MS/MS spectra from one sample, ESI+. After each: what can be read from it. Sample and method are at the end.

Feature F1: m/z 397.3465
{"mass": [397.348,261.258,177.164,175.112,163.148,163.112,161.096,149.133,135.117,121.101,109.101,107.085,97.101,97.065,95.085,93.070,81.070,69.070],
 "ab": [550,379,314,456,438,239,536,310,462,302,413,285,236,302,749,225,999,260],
 "ann": ["precursor","C19H33+","C13H21+","C12H15O+","C12H19+","C11H15O+","C11H13O+","C11H17+","C10H15+","C9H13+","C8H13+","C8H11+","C7H13+","C6H9O+","C7H11+","C7H9+","C6H9+","C5H9+"]}
What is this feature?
Ion C28H45O+, likely [M+H]+ of C28H44O; structure open. Retention 15.5 min.
Ranked candidates for C28H44O [M+H]+: campesta-3,5-dien-7-one, CC(C)C(C)CCC(C)C1CCC2C3C(=O)C=C4C=CCCC4(C)C3CCC12C (0.10); none of these (0.90)

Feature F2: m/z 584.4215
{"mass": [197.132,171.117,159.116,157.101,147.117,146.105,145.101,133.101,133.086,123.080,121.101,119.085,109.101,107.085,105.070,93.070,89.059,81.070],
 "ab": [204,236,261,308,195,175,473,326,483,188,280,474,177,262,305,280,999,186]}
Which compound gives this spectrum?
Fragments with one fitting formula: 171.117 C13H15+, 159.116 C12H15+, 157.101 C12H13+, 147.117 C11H15+, 145.101 C11H13+, 133.101 C10H13+, 133.086 C6H13O3+, 123.080 C8H11O+, 121.101 C9H13+, 119.085 C9H11+, 109.101 C8H13+, 107.085 C8H11+, 105.070 C8H9+, 93.070 C7H9+, 89.059 C4H9O2+, 81.070 C6H9+. Often a marker: 133.086 (polyethylene glycol unit), 89.059 (polyethylene glycol unit); isomers are possible. Retention 15.3 min.

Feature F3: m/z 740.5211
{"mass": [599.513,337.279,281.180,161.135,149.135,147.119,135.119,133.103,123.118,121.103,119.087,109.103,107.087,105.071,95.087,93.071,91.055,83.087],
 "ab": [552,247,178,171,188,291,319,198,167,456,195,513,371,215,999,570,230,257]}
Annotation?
The ion is C41H75NO8P+. Retention 15.3 min.

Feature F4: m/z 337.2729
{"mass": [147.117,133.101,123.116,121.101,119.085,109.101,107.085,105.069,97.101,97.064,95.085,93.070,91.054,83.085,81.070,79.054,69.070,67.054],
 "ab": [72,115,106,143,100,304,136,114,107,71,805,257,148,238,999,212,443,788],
 "ann": ["C11H15+","C10H13+","C9H15+","C9H13+","C9H11+","C8H13+","C8H11+","C8H9+","C7H13+","C6H9O+","C7H11+","C7H9+","C7H7+","C6H11+","C6H9+","C6H7+","C5H9+","C5H7+"]}
What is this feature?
Tentatively the lipid MG 18:2 (C21H38O4, [M+H-H2O]+). Retention 15.4 min.

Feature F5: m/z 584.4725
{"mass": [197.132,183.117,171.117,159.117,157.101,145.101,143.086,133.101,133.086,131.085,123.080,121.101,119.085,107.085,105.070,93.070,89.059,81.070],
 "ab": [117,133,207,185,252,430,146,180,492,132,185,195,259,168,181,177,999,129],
 "ann": ["C15H17+","C14H15+","C13H15+","C12H15+","C12H13+","C11H13+","C11H11+","C10H13+","C6H13O3+","C10H11+","C8H11O+","C9H13+","C9H11+","C8H11+","C8H9+","C7H9+","C4H9O2+","C6H9+"]}
Best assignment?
Ion C30H66NO9+, likely [M+NH4]+ of C30H62O9; structure open. This scan alone may not settle the call. Retention 15.5 min.
Ranked candidates for C30H62O9 [M+NH4]+: CCCCCCCCCCCCCCOCCOCCOCCOCCOCCOCCOCCOCCO (0.36); none of these (0.64)

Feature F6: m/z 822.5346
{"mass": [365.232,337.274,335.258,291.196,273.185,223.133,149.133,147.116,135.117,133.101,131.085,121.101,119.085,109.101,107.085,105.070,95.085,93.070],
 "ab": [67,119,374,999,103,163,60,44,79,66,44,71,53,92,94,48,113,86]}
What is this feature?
Ion C45H76NO12+, likely [M+NH4]+ of C45H72O12; structure open. Retention 15.4 min.

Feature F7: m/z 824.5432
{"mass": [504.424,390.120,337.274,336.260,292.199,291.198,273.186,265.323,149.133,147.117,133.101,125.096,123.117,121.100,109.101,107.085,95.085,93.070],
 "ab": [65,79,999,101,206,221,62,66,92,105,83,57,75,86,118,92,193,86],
 "ann": ["C28H58NO6+","","C21H37O3+","","","C21H25N+•","","","C11H17+","C11H15+","C10H13+","C8H13O+","C9H15+","C9H13+","C8H13+","C8H11+","C7H11+","C7H9+"]}
Annotation?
Probably PE 40:6;O2, C45H78NO10P, as [M+H]+. Retention 15.4 min.

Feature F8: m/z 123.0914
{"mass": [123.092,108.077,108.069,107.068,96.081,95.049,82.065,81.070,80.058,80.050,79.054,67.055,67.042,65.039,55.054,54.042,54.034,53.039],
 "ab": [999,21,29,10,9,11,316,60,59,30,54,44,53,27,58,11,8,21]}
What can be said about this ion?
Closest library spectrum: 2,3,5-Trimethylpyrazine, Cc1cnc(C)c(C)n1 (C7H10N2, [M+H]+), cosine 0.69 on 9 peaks; too weak to name it. Tentative formulas, best first: C7H11N2+ (78% of fragment height). The first would be C7H10N2 as [M+H]+. Under C7H11N2+: main product ions: 82.065 C5H8N+, 81.070 C6H9+, 80.050 C5H6N+, 79.054 C6H7+, 67.055 C5H7+, 65.039 C5H5+, 55.054 C4H7+, 53.039 C4H5+. Retention 15.3 min.

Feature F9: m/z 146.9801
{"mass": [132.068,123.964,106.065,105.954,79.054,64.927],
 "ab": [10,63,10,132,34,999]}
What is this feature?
Reads as inorganic or metal-containing ion. This scan alone may not settle the call. Retention 15.5 min.

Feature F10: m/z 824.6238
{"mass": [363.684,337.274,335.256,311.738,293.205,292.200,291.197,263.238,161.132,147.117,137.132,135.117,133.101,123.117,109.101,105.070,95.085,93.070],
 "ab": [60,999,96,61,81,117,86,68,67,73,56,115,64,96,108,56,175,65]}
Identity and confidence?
Fragments with one fitting formula: 161.132 C12H17+, 147.117 C11H15+, 137.132 C10H17+, 135.117 C10H15+, 133.101 C10H13+, 123.117 C9H15+, 109.101 C8H13+, 105.070 C8H9+, 95.085 C7H11+, 93.070 C7H9+. Retention 15.4 min.

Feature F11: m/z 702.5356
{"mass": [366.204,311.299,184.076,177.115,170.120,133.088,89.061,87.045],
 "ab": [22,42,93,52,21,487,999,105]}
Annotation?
Best ion formula, uncertain: C35H76NO12+. This scan alone may not settle the call. Retention 15.3 min.

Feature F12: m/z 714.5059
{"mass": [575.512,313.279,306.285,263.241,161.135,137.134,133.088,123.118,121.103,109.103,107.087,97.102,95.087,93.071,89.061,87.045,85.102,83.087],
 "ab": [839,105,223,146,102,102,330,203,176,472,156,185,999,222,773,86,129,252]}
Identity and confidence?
The ion is C39H73NO8P+. Retention 15.3 min.

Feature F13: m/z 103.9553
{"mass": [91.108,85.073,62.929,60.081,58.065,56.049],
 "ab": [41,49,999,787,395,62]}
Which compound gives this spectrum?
No confident match or formula. Retention 15.5 min.

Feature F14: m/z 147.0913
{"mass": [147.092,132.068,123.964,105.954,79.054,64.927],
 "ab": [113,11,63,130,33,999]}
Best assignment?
Best ion formula, uncertain: C9H11N2+. The call may need more than this one scan. Much of the strong signal is not assigned to this ion. Retention 15.4 min.

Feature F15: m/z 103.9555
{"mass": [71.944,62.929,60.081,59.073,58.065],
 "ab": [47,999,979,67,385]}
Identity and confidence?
No confident match or formula. Retention 15.3 min.

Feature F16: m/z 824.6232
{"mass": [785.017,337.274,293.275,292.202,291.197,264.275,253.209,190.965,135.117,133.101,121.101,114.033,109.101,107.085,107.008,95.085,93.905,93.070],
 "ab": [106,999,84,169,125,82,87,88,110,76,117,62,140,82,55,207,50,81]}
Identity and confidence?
Fragments with one fitting formula: 135.117 C10H15+, 133.101 C10H13+, 121.101 C9H13+, 109.101 C8H13+, 107.085 C8H11+, 95.085 C7H11+, 93.070 C7H9+. Retention 15.4 min.

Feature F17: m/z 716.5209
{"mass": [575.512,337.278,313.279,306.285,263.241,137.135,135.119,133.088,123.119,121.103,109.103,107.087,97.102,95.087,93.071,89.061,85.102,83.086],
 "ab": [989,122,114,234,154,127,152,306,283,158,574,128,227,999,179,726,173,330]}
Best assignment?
The ion is C39H75NO8P+. Retention 15.5 min.

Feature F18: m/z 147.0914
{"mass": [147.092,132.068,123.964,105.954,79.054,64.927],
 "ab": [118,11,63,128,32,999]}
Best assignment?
Best ion formula, uncertain: C9H11N2+. The call may need more than this one scan. Much of the strong signal is not assigned to this ion. Retention 15.5 min.

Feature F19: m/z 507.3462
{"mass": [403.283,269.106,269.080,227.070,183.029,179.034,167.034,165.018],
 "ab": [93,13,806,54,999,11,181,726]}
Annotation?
Tentative formulas, best first: C26H52O7P+ (97% of fragment height). Retention 15.3 min.

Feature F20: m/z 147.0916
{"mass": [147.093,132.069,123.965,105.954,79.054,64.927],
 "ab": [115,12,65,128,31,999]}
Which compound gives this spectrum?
Best ion formula, uncertain: C9H11N2+. The call may need more than this one scan. Much of the strong signal is not assigned to this ion. Retention 15.5 min.

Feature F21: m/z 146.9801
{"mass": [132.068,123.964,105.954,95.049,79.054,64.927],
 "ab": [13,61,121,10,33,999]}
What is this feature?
Reads as inorganic or metal-containing ion. This scan alone may not settle the call. Retention 15.4 min.

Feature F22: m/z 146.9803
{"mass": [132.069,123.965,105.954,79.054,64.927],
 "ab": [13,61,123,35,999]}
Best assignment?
Reads as inorganic or metal-containing ion. This scan alone may not settle the call. Retention 15.3 min.

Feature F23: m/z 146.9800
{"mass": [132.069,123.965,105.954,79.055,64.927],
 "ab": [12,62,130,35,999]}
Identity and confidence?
Reads as inorganic or metal-containing ion. This scan alone may not settle the call. Retention 15.5 min.

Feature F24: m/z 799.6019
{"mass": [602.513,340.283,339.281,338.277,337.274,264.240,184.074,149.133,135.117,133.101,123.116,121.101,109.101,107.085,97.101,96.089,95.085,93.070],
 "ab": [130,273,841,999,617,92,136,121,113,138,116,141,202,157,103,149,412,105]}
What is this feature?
Fragments with one fitting formula: 135.117 C10H15+, 133.101 C10H13+, 123.116 C9H15+, 121.101 C9H13+, 109.101 C8H13+, 107.085 C8H11+, 97.101 C7H13+, 95.085 C7H11+, 93.070 C7H9+. Retention 15.3 min.

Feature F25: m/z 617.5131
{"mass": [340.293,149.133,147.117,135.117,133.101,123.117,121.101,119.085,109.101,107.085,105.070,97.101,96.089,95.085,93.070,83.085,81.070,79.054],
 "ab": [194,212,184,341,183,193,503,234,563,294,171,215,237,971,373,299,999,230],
 "ann": ["","C11H17+","C11H15+","C10H15+","C10H13+","C9H15+","C9H13+","C9H11+","C8H13+","C8H11+","C8H9+","C7H13+","","C7H11+","C7H9+","C6H11+","C6H9+","C6H7+"]}
Best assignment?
Best ion formula, uncertain: C39H69O5+. Retention 15.3 min.

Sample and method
Species: Piper
Acquired on: Orbitrap ID-X
Preparation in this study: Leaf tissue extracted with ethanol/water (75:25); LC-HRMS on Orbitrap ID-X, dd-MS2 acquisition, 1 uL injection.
Material: leaf
Method: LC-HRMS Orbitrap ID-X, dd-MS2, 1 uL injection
Extract: ethanol/water 75:25
Dataset: Piper Plants LC-HRMS Screening
Tags: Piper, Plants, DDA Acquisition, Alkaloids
